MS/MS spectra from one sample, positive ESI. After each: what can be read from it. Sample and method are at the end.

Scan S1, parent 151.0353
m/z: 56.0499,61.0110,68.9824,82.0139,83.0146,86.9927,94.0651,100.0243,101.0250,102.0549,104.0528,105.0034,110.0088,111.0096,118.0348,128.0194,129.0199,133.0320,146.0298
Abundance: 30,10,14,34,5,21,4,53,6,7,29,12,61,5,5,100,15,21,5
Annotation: Likely magnesium adduct ion: MgC5H7N2O2+. This scan alone may not settle the call. Estimated probability 0.77. Eluted at 26 s.

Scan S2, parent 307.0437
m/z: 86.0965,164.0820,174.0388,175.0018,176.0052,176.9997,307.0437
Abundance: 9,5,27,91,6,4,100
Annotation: Tentatively Inosine, O=c1nc[nH]c2c1ncn2C1OC(CO)C(O)C1O (C10H12N4O5, [M+K]+). This ion alone may not settle the call. Estimated probability 0.64. Eluted at 21 s.
Peaks: 164.0820: C8H10N3O+ (C2H2KNO4 lost); 174.0388: C4H6N4O4+•; 175.0018: C5H4KN4O+ (C5H8O4 lost); 307.0437: C10H12KN4O5+ precursor

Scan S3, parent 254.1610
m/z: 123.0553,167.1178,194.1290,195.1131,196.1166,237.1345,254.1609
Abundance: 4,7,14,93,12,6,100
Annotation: [M+H]+ of C11H19N5O2; a weak lead is Verpacamide A, NC(N)=NCCCC1NC(=O)C2CCCN2C1=O or something close to it. Likely class: Carboxylic acids and derivatives. Estimated probability 0.58. Eluted at 25 s.
Candidates for C11H19N5O2 [M+H]+, with the chance of each: Verpacamide A, NC(N)=NCCCC1NC(=O)C2CCCN2C1=O: 0.58; not listed: 0.42
Peaks: 123.0553: C6H7N2O+ (C5H13N3O lost); 167.1178: C9H15N2O+ (C2H5N3O lost); 194.1290: C10H16N3O+ (CH4N2O lost); 195.1131: C10H15N2O2+ (CH5N3 lost); 237.1345: C11H17N4O2+ (NH3 lost); 254.1609: C11H20N5O2+ precursor

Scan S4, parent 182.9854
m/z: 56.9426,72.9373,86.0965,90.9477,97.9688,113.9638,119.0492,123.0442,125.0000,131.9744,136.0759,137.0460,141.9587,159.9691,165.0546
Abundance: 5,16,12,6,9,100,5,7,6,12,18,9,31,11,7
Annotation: Reads as inorganic or metal-containing ion. Estimated probability 0.80. Eluted at 27 s.

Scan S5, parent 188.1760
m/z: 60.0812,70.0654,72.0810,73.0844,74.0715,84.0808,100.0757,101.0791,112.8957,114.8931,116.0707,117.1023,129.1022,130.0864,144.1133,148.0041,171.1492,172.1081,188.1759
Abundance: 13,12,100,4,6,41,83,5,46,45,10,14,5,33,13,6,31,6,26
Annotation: [M+H]+ of C9H21N3O, probably N1-Acetylspermidine, CC(=O)NCCCNCCCCN. Likely class: Carboximidic acids and derivatives. Estimated probability 0.84. Eluted at 14 s.
Candidates for C9H21N3O [M+H]+, with the chance of each: N1-Acetylspermidine, CC(=O)NCCCNCCCCN: 0.84; not listed: 0.16
Peaks: 60.0812: C3H10N+ (C6H12N2O lost); 70.0654: C4H8N+ (C5H14N2O lost); 72.0810: C4H10N+ (piece *CCCCN); 84.0808: C5H10N+ (C4H12N2O lost); 100.0757: C5H10NO+ (piece *CCCNC(C)=O); 117.1023: C5H13N2O+ (piece *NCCCNC(C)=O); 129.1022: C6H13N2O+ (piece *CNCCCNC(C)=O); 144.1133: C6H14N3O+ (C3H8 lost); 171.1492: C9H19N2O+ (NH3 lost); 188.1759: C9H22N3O+ precursor

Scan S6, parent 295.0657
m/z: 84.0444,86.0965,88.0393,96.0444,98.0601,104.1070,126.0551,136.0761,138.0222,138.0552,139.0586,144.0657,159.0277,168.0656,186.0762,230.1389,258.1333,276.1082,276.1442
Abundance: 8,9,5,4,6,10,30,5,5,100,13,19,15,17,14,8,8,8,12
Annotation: Best ion formula, uncertain: C10H8N8NaO2+. This scan alone may not settle the call. Eluted at 20 s.

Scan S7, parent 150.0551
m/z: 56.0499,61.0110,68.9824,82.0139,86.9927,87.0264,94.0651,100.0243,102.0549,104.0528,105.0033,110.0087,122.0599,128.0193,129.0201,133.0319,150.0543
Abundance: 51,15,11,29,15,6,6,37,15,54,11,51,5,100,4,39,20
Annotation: Best ion formula, uncertain: C8H8NO2+. This spectrum alone may not be enough to confirm it. Some main peaks are unassigned, so the spectrum may be mixed. Eluted at 26 s.

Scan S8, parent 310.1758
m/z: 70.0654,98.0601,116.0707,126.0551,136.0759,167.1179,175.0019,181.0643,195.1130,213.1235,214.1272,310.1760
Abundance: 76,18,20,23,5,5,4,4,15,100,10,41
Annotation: [M+H]+ of C15H23N3O4; probably Pro-Pro-Pro, O=C(O)C1CCCN1C(=O)C1CCCN1C(=O)C1CCCN1 or a near isomer. Likely class: Polypeptides. Estimated probability 0.78. Eluted at 24 s.
Candidates for C15H23N3O4 [M+H]+, with the chance of each: Pro-Pro-Pro, O=C(O)C1CCCN1C(=O)C1CCCN1C(=O)C1CCCN1: 0.78; not listed: 0.22
Peaks: 70.0654: C4H8N+; 98.0601: C5H8NO+; 116.0707: C5H10NO2+ (C10H14N2O2 lost); 126.0551: C6H8NO2+ (C9H16N2O2 lost); 136.0759: C8H10NO+ (C7H14N2O3 lost); 167.1179: C9H15N2O+ (C6H9NO3 lost); 181.0643: C13H9O+ (C2H15N3O3 lost); 195.1130: C10H15N2O2+ (C5H9NO2 lost); 213.1235: C10H17N2O3+ (C5H7NO lost); 310.1760: C15H24N3O4+ precursor

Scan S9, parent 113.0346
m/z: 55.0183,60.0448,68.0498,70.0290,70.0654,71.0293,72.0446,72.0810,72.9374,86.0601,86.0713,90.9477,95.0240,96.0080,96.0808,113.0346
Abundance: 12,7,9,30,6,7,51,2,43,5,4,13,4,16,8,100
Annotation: Composition C4H5N2O2+; not identified further. Eluted at 20 s.

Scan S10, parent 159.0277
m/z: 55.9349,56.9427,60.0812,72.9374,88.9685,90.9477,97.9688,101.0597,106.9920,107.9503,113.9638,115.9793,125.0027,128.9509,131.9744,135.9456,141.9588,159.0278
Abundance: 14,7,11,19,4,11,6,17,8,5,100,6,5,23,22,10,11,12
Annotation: Reads as inorganic or metal-containing ion. Estimated probability 0.80. Eluted at 24 s.

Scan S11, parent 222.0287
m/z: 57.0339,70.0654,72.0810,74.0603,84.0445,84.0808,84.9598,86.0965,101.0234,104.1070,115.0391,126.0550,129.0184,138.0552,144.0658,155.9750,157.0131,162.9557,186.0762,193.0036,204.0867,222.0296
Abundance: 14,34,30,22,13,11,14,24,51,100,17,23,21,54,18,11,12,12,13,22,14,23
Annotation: Tentatively Phosphocholine, C[N+](C)(C)CCOP(=O)([O-])O (C5H14NO4P, [M+K]+). This spectrum alone may not be enough to confirm it. Estimated probability 0.58. Eluted at 19 s.
Candidates for C5H14NO4P [M+K]+, with the chance of each: Phosphocholine, C[N+](C)(C)CCOP(=O)([O-])O: 0.58; not listed: 0.42
Peaks: 57.0339: C3H5O+ (C2H9KNO3P lost); 70.0654: C4H8N+ (CH6KO4P lost); 72.0810: C4H10N+ (CH4KO4P lost); 74.0603: C3H8NO+ (C2H6KO3P lost); 84.0445: C4H6NO+ (CH8KO3P lost); 84.0808: C5H10N+ (H4KO4P lost); 86.0965: C5H12N+ (H2KO4P lost); 104.1070: C5H14NO+ (KO3P lost); 162.9557: C2H5KO4P+ (C3H9N lost); 193.0036: C4H11KO4P+ (CH3N lost); 222.0296: C5H14KNO4P+ precursor

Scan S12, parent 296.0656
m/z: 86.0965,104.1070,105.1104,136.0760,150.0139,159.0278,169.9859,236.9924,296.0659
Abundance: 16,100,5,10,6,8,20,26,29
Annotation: [M+K]+ of C8H20NO6P, probably Glycero-3-phosphocholine, C[N+](C)(C)CCOP(=O)([O-])OCC(O)CO. Likely class: Glycerophospholipids. Estimated probability 0.79. Eluted at 15 s.
Candidates for C8H20NO6P [M+K]+, with the chance of each: Glycero-3-phosphocholine, C[N+](C)(C)CCOP(=O)([O-])OCC(O)CO: 0.79; not listed: 0.21
Peaks: 86.0965: C5H12N+; 104.1070: C5H14NO+ choline; 136.0760: C8H10NO+ (H10KO5P lost); 236.9924: C5H11KO6P+ (piece *CCOP(=O)([O-])OCC(O)CO); 296.0659: C8H20KNO6P+ precursor

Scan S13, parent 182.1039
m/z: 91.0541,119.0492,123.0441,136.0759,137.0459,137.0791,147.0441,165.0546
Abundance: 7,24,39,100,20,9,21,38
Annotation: Precursor loses C2H7N to 137.0459. By mass alone: 137.0459 C5H5N4O+, 136.0759 C8H10NO+, 123.0441 C7H7O2+. Eluted at 19 s.

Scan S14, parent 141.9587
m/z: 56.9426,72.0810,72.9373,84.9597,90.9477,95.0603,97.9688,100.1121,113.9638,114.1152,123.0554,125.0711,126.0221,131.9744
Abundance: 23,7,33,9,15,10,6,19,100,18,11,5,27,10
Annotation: Reads as inorganic or metal-containing ion. Estimated probability 0.80. Eluted at 18 s.

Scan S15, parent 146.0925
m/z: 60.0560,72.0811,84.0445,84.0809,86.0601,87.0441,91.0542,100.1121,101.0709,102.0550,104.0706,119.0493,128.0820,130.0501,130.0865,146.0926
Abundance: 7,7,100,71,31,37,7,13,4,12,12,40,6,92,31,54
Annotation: Likely formula C5H11N3O2 ([M+H]+, ion C5H12N3O2+). Eluted at 19 s.

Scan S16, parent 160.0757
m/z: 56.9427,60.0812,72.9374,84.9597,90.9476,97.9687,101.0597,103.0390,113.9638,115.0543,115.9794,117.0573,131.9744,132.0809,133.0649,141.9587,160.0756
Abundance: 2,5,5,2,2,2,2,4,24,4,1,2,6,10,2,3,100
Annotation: Composition C10H10NO+; not identified further. Eluted at 28 s.

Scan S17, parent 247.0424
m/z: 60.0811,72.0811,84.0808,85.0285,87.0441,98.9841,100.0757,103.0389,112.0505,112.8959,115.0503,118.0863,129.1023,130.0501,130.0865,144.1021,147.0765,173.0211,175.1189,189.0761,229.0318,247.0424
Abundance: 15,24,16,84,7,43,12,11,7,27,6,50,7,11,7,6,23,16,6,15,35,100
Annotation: Precursor loses H2O to 229.0318. By mass alone: 115.0503 C4H7N2O2+, 112.0505 C4H6N3O+, 103.0389 C4H7O3+, 87.0441 C4H7O2+, 85.0285 C4H5O2+. Eluted at 18 s.

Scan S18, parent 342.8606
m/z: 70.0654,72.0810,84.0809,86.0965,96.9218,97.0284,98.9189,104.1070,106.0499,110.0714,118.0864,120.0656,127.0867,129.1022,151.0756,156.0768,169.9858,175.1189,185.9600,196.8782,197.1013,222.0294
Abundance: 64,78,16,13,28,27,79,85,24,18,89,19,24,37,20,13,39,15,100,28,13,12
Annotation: By mass alone: 129.1022 C6H13N2O+, 127.0867 C6H11N2O+, 120.0656 C4H10NO3+, 118.0864 C5H12NO2+, 110.0714 C5H8N3+, 106.0499 C3H8NO3+, 104.1070 C5H14NO+, 97.0284 C5H5O2+, 86.0965 C5H12N+, 84.0809 C5H10N+, 72.0810 C4H10N+, 70.0654 C4H8N+. Eluted at 15 s.

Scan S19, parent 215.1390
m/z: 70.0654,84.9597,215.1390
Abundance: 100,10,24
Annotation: Likely formula C10H18N2O3 ([M+H]+, ion C10H19N2O3+). Likely class: Carboxylic acids and derivatives. This scan alone may not settle the call. Estimated probability 0.79. Eluted at 23 s.
Peaks: 70.0654: C4H8N+ (C6H11NO3 lost); 215.1390: C10H19N2O3+ precursor

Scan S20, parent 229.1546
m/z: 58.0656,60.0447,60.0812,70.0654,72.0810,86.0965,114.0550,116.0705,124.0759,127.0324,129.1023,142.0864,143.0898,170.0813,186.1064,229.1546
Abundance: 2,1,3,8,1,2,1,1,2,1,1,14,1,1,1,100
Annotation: Tentatively Tmap, CC(C(=O)N1CCCC1C(=O)[O-])[N+](C)(C)C (C11H21N2O3, [M]+). Likely class: Carboxylic acids and derivatives. Estimated probability 0.69. Eluted at 23 s.
Candidates for C11H20N2O3 [M]+, with the chance of each: Tmap, CC(C(=O)N1CCCC1C(=O)[O-])[N+](C)(C)C: 0.69; not listed: 0.31
Peaks: 58.0656: C3H8N+ (C8H13NO3 lost); 60.0447: C2H6NO+ (C9H15NO2 lost); 60.0812: C3H10N+ (C8H11NO3 lost); 70.0654: C4H8N+ (C7H13NO3 lost); 72.0810: C4H10N+ (C7H11NO3 lost); 86.0965: C5H12N+ (C6H9NO3 lost); 114.0550: C5H8NO2+ (C6H13NO lost); 116.0705: C5H10NO2+ (C6H11NO lost); 124.0759: C7H10NO+ (C4H11NO2 lost); 129.1023: C6H13N2O+ (C5H8O2 lost); 142.0864: C7H12NO2+ (C4H9NO lost); 170.0813: C8H12NO3+ (C3H9N lost); 229.1546: C11H21N2O3+ precursor

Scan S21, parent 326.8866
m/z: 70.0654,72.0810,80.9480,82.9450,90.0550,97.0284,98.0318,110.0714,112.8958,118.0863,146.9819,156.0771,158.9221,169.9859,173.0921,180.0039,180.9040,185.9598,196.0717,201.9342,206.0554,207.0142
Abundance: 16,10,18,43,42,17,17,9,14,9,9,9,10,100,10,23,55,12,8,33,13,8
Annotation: By mass alone: 118.0863 C5H12NO2+, 110.0714 C5H8N3+, 97.0284 C5H5O2+, 90.0550 C3H8NO2+, 72.0810 C4H10N+, 70.0654 C4H8N+. Eluted at 16 s.

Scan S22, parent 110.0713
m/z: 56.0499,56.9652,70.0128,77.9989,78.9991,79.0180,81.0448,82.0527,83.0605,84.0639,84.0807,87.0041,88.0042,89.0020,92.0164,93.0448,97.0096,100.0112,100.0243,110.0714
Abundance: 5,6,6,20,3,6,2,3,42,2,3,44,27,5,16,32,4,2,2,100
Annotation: Likely formula C5H7N3 ([M+H]+, ion C5H8N3+). Eluted at 13 s.

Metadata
Organism: Mus sp.
Acquired on: Q Exactive
Material: small intestine lumen contents
Data set: Mice GI lumen contents
Keywords: Metabolomics, Mice, Mice GI contents
Repository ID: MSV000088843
